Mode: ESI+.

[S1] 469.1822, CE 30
83.060 | 9 C4H7N2+; 84.044 | 53 C4H6NO+; 98.060 | 33 C5H8NO+; 99.044 | 6 C5H7O2+; 101.071 | 11 C4H9N2O+; 105.070 | 18 C8H9+; 116.071 | 14 C5H10NO2+; 119.086 | 3; 129.066 | 21 C5H9N2O2+; 130.050 | 39 C5H8NO3+; 133.065 | 13 C9H9O+; 133.101 | 28 C10H13+; 136.076 | 13 C8H10NO+; 143.085 | 4; 147.076 | 17 C5H11N2O3+; 161.096 | 100 C11H13O+; 163.112 | 11 C11H15O+; 164.071 | 9 C9H10NO2+; 178.123 | 11 C11H16NO+; 179.106 | 4 C11H15O2+; 181.097 | 62 C9H13N2O2+; 182.081 | 14 C9H12NO3+; 189.091 | 35 C12H13O2+; 206.118 | 32 C12H16NO2+; 207.102 | 5 C12H15O3+; 209.092 | 18 C10H13N2O3+; 210.076 | 9 C10H12NO4+; 224.128 | 10 C12H18NO3+; 227.102 | 4; 272.127 | 6; 289.155 | 7 C16H21N2O3+; 290.139 | 5 C16H20NO4+; 317.150 | 6 C17H21N2O4+; 323.113 | 10 C16H19O7+; 335.160 | 19 C17H23N2O5+; 340.139 | 3
Assignment: Ion C21H29N2O10+, likely [M+H]+ of C21H28N2O10; structure open. Eluted at 462 s.

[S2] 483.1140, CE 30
83.073 | 34; 156.084 | 34 C8H14NS+; 195.190 | 5; 209.925 | 5; 224.078 | 100; 386.132 | 9
Assignment: [M+NH4]+ of C14H27NO10S3; best candidate, uncertain: (Methylsulfinyl)hexyl glucosinolate, C[S+]([O-])CCCCCCC(=NOS(=O)(=O)O)SC1OC(CO)C(O)C(O)C1O. Class: Organooxygen compounds. Eluted at 434 s.
Structure candidates for C14H27NO10S3 [M+NH4]+, most likely first: (Methylsulfinyl)hexyl glucosinolate, C[S+]([O-])CCCCCCC(=NOS(=O)(=O)O)SC1OC(CO)C(O)C(O)C1O: 0.64; something else: 0.36

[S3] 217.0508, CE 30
88.076 | 2; 95.049 | 1; 96.052 | 1; 106.048 | 1; 142.996 | 2; 143.999 | 3; 153.052 | 15 C6H10NaO3+ (CH4OS lost); 155.050 | 4 C6H12NaOS+ (CH2O3 lost); 160.023 | 1; 161.027 | 2; 171.045 | 49 C6H12NaO2S+ (CH2O2 lost); 217.051 | 100 C7H14NaO4S+ (precursor)
Assignment: Tentative composition C7H14NaO4S+. Eluted at 450 s.

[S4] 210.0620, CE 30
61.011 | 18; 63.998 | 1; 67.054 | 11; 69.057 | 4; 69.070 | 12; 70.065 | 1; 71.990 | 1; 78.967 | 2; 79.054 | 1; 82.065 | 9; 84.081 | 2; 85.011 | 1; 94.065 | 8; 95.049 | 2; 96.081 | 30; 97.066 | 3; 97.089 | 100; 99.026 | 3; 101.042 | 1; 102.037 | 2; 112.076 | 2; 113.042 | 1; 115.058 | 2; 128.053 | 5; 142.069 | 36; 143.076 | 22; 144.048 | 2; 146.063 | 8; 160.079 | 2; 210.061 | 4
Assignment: Tentative formulas, best first: C7H16NO2S2+ 0.90. If C7H16NO2S2+: fragment formulas: 146.063 C6H12NOS+, 142.069 C7H12NS+, 128.053 C6H10NS+, 96.081 C6H10N+, 94.065 C6H8N+, 82.065 C5H8N+, 69.070 C5H9+, 67.054 C5H7+, 61.011 C2H5S+. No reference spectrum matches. Eluted at 451 s.

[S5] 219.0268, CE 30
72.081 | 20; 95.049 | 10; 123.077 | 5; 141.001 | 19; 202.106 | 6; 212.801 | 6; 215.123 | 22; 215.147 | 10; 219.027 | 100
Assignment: Low-mass fragments fit 95.049 C6H7O+. Formula: undetermined. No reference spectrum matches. Eluted at 439 s.

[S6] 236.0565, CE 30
59.011 | 1; 59.015 | 1; 110.057 | 1 C4H9NNaO+; 118.086 | 1 C5H12NO2+; 128.068 | 8 C4H11NNaO2+; 130.978 | 2 C2H4NaO3S+; 132.102 | 6 C6H14NO2+; 161.063 | 1; 174.020 | 3 C4H9NNaO3S+ (C2H6O2 lost); 218.046 | 5 C6H13NNaO4S+ (H2O lost); 219.048 | 1; 236.056 | 100 C6H15NNaO5S+ (precursor)
Assignment: [M+Na]+ of C6H15NO5S; best candidate, uncertain: O=S(=O)(O)CCN(CCO)CCO. Class: Organic sulfonic acids and derivatives. Eluted at 448 s.
Structure candidates for C6H15NO5S [M+Na]+, most likely first: O=S(=O)(O)CCN(CCO)CCO: 0.64; something else: 0.36

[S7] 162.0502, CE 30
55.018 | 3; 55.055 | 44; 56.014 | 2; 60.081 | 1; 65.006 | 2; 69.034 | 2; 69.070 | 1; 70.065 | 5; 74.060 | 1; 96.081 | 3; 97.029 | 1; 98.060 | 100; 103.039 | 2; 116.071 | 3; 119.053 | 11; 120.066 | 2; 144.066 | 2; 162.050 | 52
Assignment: Formula: undetermined. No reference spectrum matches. The spectrum may be mixed. Eluted at 456 s.

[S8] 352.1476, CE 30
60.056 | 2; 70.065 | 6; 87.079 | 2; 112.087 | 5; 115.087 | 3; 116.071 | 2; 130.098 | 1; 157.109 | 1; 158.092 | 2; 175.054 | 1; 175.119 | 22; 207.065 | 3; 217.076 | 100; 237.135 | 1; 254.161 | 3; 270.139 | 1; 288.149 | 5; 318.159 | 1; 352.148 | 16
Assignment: Low-mass fragments fit 112.087 C5H10N3+, 70.065 C4H8N+. Formula: undetermined. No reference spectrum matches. Eluted at 466 s.

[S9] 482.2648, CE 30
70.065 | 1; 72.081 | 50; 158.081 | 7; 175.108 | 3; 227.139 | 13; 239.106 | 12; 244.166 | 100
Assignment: Low-mass fragments fit 158.081 C7H12NO3+, 72.081 C4H10N+. Tentative formulas, best first: C27H36N3O5+ 0.23. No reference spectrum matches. Eluted at 473 s.

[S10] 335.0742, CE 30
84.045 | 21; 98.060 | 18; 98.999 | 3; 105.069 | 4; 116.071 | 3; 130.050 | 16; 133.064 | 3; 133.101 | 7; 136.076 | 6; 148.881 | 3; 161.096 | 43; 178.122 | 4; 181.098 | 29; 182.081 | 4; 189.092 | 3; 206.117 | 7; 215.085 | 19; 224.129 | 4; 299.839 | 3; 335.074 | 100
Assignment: The ion is C11H20KO9+. This ion alone may not settle the call. Eluted at 451 s.

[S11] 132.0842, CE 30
84.081 | 87 C5H10N+ (CH4S lost); 86.096 | 100 C5H12N+ (CH2S lost); 115.058 | 7 C6H11S+ (NH3 lost); 121.866 | 7
Assignment: Ion C6H14NS+, likely [M+H]+ of C6H13NS; structure open. Eluted at 422 s.

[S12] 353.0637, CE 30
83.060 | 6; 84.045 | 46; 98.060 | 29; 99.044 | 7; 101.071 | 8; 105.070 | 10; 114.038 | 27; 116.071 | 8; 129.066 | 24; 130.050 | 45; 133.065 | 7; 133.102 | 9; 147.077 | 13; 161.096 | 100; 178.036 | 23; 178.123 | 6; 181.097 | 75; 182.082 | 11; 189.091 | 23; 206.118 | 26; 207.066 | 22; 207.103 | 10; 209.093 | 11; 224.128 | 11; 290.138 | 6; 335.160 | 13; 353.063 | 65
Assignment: The ion is C14H18KO8+. This ion alone may not settle the call. Eluted at 426 s.

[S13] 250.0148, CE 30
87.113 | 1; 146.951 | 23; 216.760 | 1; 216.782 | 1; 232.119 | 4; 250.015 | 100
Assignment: Tentative formulas, best first: C4H13NO7PS+ 0.30. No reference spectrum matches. Eluted at 454 s.

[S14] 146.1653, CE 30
55.055 | 12 C4H7+ (C3H13N3 lost); 61.011 | 6; 62.926 | 4; 65.006 | 5; 71.990 | 3; 72.081 | 100 C4H10N+ (C3H10N2 lost); 75.092 | 4 C3H11N2+ (C4H9N lost); 82.065 | 8; 87.027 | 4; 98.060 | 7; 100.076 | 21; 101.042 | 8; 112.112 | 27; 118.065 | 16; 129.139 | 18 C7H17N2+ (NH3 lost); 146.166 | 7 C7H20N3+ (precursor)
Assignment: Likely spermidine, NCCCCNCCCN or a close isomer (C7H19N3, [M+H]+). Class: Organonitrogen compounds. Eluted at 434 s.
Structure candidates for C7H19N3 [M+H]+, most likely first: spermidine, NCCCCNCCCN: 0.45; something else: 0.55

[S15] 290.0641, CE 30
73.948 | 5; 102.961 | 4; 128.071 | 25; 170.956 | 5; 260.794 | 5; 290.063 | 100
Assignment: Likely inorganic or metal-containing ion. Eluted at 425 s.

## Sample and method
Species: Arabidopsis thaliana
MS platform: Thermo Q Exactive HF hybrid Orbitrap
This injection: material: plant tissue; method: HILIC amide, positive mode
Dataset: Arabidopsis Nit1 knockout metabolomics
